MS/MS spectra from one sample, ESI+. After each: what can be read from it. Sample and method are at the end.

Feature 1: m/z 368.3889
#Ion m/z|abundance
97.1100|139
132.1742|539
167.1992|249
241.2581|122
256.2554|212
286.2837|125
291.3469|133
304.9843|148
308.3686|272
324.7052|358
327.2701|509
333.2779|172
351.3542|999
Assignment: Tentative composition C24H50NO+. This scan alone may not settle the call. Much of the strong signal is not assigned to this ion. It comes off at 47.5 min.

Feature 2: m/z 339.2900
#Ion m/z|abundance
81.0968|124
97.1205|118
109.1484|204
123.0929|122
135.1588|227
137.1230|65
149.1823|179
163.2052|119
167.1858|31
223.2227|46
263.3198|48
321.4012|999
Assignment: Tentative composition C21H39O3+. This scan alone may not settle the call. Much of the strong signal is not assigned to this ion. It comes off at 47.1 min.

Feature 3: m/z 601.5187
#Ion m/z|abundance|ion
93.0699|136|C7H9+
95.0856|663|C7H11+
97.1012|259|C7H13+
107.0856|172|C8H11+
109.1012|400|C8H13+
111.1171|95|C8H15+
121.1012|362|C9H13+
123.1169|238|C9H15+
133.1012|54|C10H13+
135.1168|290|C10H15+
137.1324|158|C10H17+
147.1167|59|C11H15+
149.1323|186|C11H17+
163.1481|92|C12H19+
237.2211|125|C16H29O+
265.2526|93|C18H33O+
291.2683|94|C20H35O+
601.5178|999|precursor
Assignment: Likely formula C39H70O5 ([M+H-H2O]+, ion C39H69O4+). (p = 0.83). It comes off at 47.4 min.

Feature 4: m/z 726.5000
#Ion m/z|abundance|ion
146.9817|926|C2H5NaO4P+
184.0732|407|
363.2894|31|
413.2065|30|
521.4564|417|
543.4379|999|
667.4304|742|C35H65NaO8P+
726.5042|536|precursor
Assignment: Likely formula C38H74NO8P ([M+Na]+, ion C38H74NNaO8P+). (p = 0.87). It comes off at 48.0 min.

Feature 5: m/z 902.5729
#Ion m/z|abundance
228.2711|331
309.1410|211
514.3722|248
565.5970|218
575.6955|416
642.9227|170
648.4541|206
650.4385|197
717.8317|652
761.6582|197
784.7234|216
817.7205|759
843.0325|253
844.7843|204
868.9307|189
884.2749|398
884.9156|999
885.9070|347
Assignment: Tentative composition C47H85NO13P+. Much of the strong signal is not assigned to this ion. It comes off at 47.2 min.

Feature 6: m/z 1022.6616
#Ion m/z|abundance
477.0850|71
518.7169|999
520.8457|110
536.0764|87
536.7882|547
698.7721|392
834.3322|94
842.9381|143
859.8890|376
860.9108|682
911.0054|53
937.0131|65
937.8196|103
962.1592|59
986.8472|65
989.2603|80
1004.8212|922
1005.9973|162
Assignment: Tentative composition C52H96NO18+. This scan alone may not settle the call. It comes off at 47.5 min.

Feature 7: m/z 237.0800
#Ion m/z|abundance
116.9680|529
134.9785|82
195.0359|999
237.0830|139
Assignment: Probably not a sample metabolite as such: calcium adduct ion, CaC8H21O3S+. (p = 0.93). It comes off at 47.0 min.

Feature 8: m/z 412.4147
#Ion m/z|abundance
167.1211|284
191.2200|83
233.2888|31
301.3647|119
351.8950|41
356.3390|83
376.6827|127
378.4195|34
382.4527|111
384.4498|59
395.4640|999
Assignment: Tentative composition C26H54NO2+. This scan alone may not settle the call. Much of the strong signal is not assigned to this ion. It comes off at 47.5 min.

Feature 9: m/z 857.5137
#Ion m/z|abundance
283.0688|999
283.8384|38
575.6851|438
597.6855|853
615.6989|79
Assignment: Tentative composition C43H79NaO13P+. This scan alone may not settle the call. Much of the strong signal is not assigned to this ion. It comes off at 46.9 min.

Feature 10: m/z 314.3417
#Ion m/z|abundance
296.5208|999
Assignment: Tentative composition C20H44NO+. It comes off at 46.8 min.

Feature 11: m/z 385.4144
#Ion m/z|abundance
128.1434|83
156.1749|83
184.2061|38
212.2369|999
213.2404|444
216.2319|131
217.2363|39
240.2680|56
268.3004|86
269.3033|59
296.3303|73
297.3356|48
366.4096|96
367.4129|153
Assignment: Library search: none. Formula: undetermined. Low-mass fragments fit 156.1749 C10H22N+, 128.1434 C8H18N+. It comes off at 48.1 min.

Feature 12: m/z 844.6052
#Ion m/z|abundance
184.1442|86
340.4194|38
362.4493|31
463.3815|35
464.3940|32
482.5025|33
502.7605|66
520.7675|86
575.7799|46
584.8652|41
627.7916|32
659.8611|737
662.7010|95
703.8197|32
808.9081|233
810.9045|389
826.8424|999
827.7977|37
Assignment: The ion is C46H87NO10P+. This scan alone may not settle the call. Much of the strong signal is not assigned to this ion. It comes off at 47.0 min.

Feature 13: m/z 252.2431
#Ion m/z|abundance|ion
113.1204|183|
140.1423|999|C9H18N+
141.0639|38|
153.9537|66|
155.2032|212|
155.9184|49|
196.0623|33|
234.2956|37|
Assignment: Tentative composition C15H30N3+. (p = 0.50). It comes off at 47.8 min.

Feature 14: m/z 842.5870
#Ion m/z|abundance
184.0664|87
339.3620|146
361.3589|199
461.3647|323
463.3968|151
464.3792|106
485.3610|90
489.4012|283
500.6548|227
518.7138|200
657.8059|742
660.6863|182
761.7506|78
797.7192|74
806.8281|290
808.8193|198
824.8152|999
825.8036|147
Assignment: Tentative composition C46H85NO10P+. This scan alone may not settle the call. Much of the strong signal is not assigned to this ion. It comes off at 47.5 min.

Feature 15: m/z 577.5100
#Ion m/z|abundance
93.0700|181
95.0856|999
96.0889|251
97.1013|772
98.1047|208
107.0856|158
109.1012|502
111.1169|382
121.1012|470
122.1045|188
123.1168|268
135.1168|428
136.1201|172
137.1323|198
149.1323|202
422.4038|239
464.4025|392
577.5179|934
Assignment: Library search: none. Formula: undetermined. Low-mass fragments fit 149.1323 C11H17+, 137.1323 C10H17+, 135.1168 C10H15+, 123.1168 C9H15+, 121.1012 C9H13+, 111.1169 C8H15+, 109.1012 C8H13+, 107.0856 C8H11+, 97.1013 C7H13+, 95.0856 C7H11+, 93.0700 C7H9+. It comes off at 46.9 min.

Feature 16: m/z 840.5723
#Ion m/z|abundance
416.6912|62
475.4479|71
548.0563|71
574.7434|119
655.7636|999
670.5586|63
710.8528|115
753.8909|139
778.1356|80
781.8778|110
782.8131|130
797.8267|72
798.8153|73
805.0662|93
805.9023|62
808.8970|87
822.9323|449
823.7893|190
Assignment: Tentative composition C46H83NO10P+. Much of the strong signal is not assigned to this ion. It comes off at 47.8 min.

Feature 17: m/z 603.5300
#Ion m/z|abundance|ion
91.0542|98|C7H7+
93.0699|258|C7H9+
95.0856|999|C7H11+
96.0890|327|
97.1012|348|C7H13+
98.1048|87|
105.0700|95|C8H9+
107.0856|164|C8H11+
109.1012|504|C8H13+
110.1045|134|
121.1012|367|C9H13+
122.1047|105|
123.1168|194|C9H15+
135.1169|263|C10H15+
136.1202|120|
137.1324|97|C10H17+
149.1323|133|C11H17+
603.5391|117|precursor
Assignment: Tentative composition C39H71O4+. This scan alone may not settle the call. (p = 0.69). It comes off at 47.9 min.

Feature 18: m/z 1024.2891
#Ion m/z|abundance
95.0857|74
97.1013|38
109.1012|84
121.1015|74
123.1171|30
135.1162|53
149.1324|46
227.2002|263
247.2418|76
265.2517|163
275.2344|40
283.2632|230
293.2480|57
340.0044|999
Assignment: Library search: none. Formula: undetermined. Low-mass fragments fit 121.1015 C9H13+, 109.1012 C8H13+, 95.0857 C7H11+. It comes off at 47.3 min.

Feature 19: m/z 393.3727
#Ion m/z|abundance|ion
95.0856|855|C7H11+
97.1012|357|C7H13+
109.1012|999|C8H13+
111.1169|274|C8H15+
113.0598|252|C6H9O2+
121.1012|141|C9H13+
123.0805|152|C8H11O+
123.1169|879|C9H15+
137.0961|201|C9H13O+
137.1324|852|C10H17+
141.0909|161|C8H13O2+
151.1480|355|C11H19+
165.1273|156|C11H17O+
165.1637|191|C12H21+
179.1431|149|C12H19O+
179.1792|168|C13H23+
183.1376|256|C11H19O2+
189.1636|140|C14H21+
Assignment: Tentative composition C26H49O2+. This scan alone may not settle the call. (p = 0.81). It comes off at 46.9 min.

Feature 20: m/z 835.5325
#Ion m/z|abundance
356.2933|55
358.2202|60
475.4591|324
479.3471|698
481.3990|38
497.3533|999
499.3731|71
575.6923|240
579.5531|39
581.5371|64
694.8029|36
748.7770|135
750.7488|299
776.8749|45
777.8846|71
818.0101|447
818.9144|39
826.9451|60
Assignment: Tentative composition C48H76NaO10+. This scan alone may not settle the call. Much of the strong signal is not assigned to this ion. It comes off at 46.9 min.

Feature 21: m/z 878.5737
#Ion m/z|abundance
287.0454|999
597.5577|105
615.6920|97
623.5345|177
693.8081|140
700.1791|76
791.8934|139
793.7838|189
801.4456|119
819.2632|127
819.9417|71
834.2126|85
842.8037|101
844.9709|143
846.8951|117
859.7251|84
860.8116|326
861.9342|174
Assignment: Tentative composition C45H85NO13P+. It comes off at 47.4 min.

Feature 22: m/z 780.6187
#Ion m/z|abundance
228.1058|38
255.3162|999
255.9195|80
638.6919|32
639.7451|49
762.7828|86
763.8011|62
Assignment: The ion is C42H86NO11+. This scan alone may not settle the call. Much of the strong signal is not assigned to this ion. It comes off at 47.4 min.

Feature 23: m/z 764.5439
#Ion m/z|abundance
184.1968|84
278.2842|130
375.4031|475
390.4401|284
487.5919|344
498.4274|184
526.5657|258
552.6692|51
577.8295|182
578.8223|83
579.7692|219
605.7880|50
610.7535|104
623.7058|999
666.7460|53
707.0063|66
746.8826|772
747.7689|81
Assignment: Tentative composition C40H79NO10P+. Much of the strong signal is not assigned to this ion. It comes off at 47.4 min.

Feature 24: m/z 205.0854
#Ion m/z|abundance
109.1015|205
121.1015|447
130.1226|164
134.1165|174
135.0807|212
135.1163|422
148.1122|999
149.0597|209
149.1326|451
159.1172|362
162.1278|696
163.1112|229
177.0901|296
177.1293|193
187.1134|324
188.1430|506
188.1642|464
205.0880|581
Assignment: Tentative composition C12H13O3+. This scan alone may not settle the call. It comes off at 47.0 min.

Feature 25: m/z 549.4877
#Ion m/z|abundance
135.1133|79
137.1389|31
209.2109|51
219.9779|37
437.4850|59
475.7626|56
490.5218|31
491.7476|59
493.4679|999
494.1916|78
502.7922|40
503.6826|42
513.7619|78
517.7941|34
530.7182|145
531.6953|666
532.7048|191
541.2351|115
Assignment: The ion is C35H65O4+. This scan alone may not settle the call. It comes off at 47.7 min.

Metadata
Species: Homo sapiens
Instrument: LTQ Orbitrap Velos
Time: 24 h
Material: primary human airway epithelial cells
Method: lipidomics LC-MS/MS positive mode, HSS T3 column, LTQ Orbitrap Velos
Treatment: mock infection
Data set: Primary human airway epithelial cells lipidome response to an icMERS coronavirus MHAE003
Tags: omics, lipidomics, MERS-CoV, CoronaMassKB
